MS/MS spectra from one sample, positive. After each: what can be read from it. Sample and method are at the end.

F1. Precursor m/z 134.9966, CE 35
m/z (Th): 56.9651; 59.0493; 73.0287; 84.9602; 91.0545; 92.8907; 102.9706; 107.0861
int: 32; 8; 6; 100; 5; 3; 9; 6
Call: Likely calcium adduct ion: CaC2H7O4+. Elutes at 12.7 min.

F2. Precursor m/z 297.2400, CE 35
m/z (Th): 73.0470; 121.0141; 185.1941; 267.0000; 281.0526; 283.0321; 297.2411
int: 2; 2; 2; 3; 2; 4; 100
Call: Ion formula C16H34NaO3+; adduct and structure open. This ion alone may not settle the call. Elutes at 12.8 min.

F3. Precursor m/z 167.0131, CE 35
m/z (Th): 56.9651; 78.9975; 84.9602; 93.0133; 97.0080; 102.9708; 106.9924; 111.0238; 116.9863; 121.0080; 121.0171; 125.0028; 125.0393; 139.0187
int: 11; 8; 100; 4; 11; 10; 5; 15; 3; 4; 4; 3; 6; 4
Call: Likely calcium adduct ion: CaC5H7N2O2+. Elutes at 12.7 min.

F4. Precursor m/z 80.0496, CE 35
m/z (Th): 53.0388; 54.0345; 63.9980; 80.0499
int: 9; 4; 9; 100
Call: Best ion formula, uncertain: C5H6N+. A better scan would help confirm this. Elutes at 12.8 min.
Chance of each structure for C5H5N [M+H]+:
  Pyridine, c1ccncc1: 28%
  other: 72%
Fragment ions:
  m/z 53.0388 C4H5+
  m/z 54.0345 C3H4N+
  m/z 80.0499 C5H6N+ precursor

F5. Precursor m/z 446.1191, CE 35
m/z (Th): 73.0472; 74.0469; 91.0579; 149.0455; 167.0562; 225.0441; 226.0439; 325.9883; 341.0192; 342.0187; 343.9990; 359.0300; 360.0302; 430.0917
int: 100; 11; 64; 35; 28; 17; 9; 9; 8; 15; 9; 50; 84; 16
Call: Likely siloxane background ion. Elutes at 12.8 min.

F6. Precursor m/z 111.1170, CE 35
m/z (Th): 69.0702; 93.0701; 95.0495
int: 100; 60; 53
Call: Ion formula C8H15+; adduct and structure open. The spectrum may be mixed. Elutes at 12.8 min.

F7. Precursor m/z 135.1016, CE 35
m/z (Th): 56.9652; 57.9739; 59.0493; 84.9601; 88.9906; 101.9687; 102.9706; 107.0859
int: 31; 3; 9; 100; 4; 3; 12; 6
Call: Best ion formula, uncertain: C6H15O3+. Much of the strong signal is not assigned to this ion. The spectrum may be mixed. Elutes at 12.8 min.

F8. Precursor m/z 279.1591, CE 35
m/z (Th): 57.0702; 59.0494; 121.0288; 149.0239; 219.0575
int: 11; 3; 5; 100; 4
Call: Likely Dibutyl phthalate, CCCCOC(=O)c1ccccc1C(=O)OCCCC or a close isomer (C16H22O4, [M+H]+). Likely class: Benzene and substituted derivatives. Elutes at 12.8 min.
Chance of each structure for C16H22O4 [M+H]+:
  Dibutyl phthalate, CCCCOC(=O)c1ccccc1C(=O)OCCCC: 82%
  Diisobutyl phthalate, CC(C)COC(=O)c1ccccc1C(=O)OCC(C)C: 6%
  other: 12%
Fragment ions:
  m/z 57.0702 C4H9+
  m/z 121.0288 C7H5O2+
  m/z 149.0239 C8H5O3+

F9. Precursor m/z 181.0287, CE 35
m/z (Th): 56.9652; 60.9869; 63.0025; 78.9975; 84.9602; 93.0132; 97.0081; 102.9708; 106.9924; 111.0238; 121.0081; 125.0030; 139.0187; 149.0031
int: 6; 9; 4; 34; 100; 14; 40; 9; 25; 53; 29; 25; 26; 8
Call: Likely calcium adduct ion: CaC6H9N2O2+. Elutes at 12.8 min.

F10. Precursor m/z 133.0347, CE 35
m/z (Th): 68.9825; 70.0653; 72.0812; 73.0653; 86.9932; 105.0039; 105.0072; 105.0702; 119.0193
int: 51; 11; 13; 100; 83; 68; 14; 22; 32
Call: Likely magnesium adduct ion: MgC3H9O4+. The spectrum may be mixed. Elutes at 12.8 min.

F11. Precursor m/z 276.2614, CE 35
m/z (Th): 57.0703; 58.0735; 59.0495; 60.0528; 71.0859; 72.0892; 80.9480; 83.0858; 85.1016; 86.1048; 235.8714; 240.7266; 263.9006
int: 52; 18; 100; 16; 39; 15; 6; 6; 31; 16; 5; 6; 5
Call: Likely formula C16H34O3 ([M+H]+, ion C16H35O3+). What was isolated is the M+1 isotope of that ion. Elutes at 12.8 min.

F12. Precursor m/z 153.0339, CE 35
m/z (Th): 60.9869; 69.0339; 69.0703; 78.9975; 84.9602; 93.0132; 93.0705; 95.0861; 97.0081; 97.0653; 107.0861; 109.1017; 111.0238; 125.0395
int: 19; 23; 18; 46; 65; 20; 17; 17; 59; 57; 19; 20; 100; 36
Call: Neutral losses: CO to 125.0395, C2H2O to 111.0238. No confident formula. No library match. The spectrum may be mixed. Elutes at 12.8 min.

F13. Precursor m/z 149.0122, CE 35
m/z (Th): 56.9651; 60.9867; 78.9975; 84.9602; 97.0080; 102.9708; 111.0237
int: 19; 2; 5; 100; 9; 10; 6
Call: Likely calcium adduct ion: CaC3H9O4+. The spectrum may be mixed. Elutes at 12.7 min.

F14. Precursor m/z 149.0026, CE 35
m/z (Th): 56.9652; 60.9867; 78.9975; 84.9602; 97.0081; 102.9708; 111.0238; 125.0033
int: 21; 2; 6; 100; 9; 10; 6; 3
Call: Likely calcium adduct ion: CaC5H5N2O+. Elutes at 12.8 min.

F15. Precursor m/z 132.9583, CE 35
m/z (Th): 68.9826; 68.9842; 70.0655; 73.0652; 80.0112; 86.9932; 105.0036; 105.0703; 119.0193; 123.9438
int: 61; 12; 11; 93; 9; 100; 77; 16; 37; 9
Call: No confident formula. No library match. The spectrum may be mixed. Elutes at 12.7 min.

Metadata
Source: Vibrio cholerae
Instrument: Thermo Fusion Orbitrap
Material: bacterial cells
Method: rp pos
Strain: N16961 background
Sample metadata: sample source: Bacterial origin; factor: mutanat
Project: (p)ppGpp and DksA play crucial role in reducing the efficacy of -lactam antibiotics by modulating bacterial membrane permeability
